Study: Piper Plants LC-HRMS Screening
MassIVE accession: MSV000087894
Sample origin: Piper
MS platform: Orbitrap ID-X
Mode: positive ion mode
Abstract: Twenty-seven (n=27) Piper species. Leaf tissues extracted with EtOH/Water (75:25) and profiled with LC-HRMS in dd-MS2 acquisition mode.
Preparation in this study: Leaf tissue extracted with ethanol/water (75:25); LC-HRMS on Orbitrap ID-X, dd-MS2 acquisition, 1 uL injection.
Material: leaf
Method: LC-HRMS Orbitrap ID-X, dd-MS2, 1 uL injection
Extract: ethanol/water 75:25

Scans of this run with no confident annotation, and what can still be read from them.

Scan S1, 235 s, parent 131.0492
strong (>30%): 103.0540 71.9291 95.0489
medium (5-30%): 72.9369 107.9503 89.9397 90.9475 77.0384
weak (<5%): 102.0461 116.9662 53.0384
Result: Ion formula C9H7O+; adduct and structure open.

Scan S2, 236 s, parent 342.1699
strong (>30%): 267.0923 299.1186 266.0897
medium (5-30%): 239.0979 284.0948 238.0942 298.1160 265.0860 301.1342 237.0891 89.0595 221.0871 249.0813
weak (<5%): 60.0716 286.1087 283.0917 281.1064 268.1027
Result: Best ion formula, uncertain: C20H24NO4+. Some main peaks are unassigned, so the spectrum may be mixed.

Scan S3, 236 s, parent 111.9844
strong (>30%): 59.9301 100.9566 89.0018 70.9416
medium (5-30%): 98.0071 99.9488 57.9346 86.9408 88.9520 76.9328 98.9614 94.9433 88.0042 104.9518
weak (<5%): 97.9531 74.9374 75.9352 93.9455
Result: Likely inorganic or metal-containing ion.

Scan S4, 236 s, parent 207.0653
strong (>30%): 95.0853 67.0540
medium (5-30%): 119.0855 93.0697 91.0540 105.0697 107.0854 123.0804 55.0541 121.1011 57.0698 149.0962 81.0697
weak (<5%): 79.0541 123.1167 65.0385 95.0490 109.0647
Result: Ion formula C11H11O4+; adduct and structure open.

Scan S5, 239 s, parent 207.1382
strong (>30%): 95.0853 [C7H11+ (C6H8O2 lost)] 67.0540 [C5H7+ (C8H12O2 lost)]
medium (5-30%): 119.0854 [C9H11+ (C4H8O2 lost)] 93.0696 [C7H9+ (C6H10O2 lost)] 105.0696 [C8H9+ (C5H10O2 lost)] 107.0853 [C8H11+ (C5H8O2 lost)] 91.0540 [C7H7+ (C6H12O2 lost)] 123.0803 [C8H11O+ (C5H8O lost)] 55.0541 [C4H7+ (C9H12O2 lost)] 121.1011 [C9H13+ (C4H6O2 lost)] 149.0961 [C10H13O+ (C3H6O lost)] 81.0696 [C6H9+ (C7H10O2 lost)]
weak (<5%): 57.0697 [C4H9+ (C9H10O2 lost)] 79.0540 [C6H7+ (C7H12O2 lost)] 109.0646 133.1010 65.0383 123.1166
Result: Ion formula C13H19O2+; adduct and structure open. A better scan would help confirm this.

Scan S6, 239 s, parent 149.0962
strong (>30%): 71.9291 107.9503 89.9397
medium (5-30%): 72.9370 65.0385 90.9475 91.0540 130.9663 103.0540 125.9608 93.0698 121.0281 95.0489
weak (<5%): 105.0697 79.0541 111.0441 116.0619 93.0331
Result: Ion formula C10H13O+; adduct and structure open. Some main peaks are unassigned, so the spectrum may be mixed.

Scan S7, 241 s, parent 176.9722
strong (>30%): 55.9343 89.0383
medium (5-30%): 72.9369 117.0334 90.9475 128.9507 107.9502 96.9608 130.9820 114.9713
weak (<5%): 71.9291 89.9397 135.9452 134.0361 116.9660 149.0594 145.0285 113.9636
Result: Likely inorganic or metal-containing ion.

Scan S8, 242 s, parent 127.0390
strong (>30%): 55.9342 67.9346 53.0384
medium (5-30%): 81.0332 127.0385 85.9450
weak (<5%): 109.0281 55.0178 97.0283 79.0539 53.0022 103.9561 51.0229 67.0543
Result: Ion formula C6H7O3+; adduct and structure open. May be an in-source fragment. Some main peaks are unassigned, so the spectrum may be mixed.
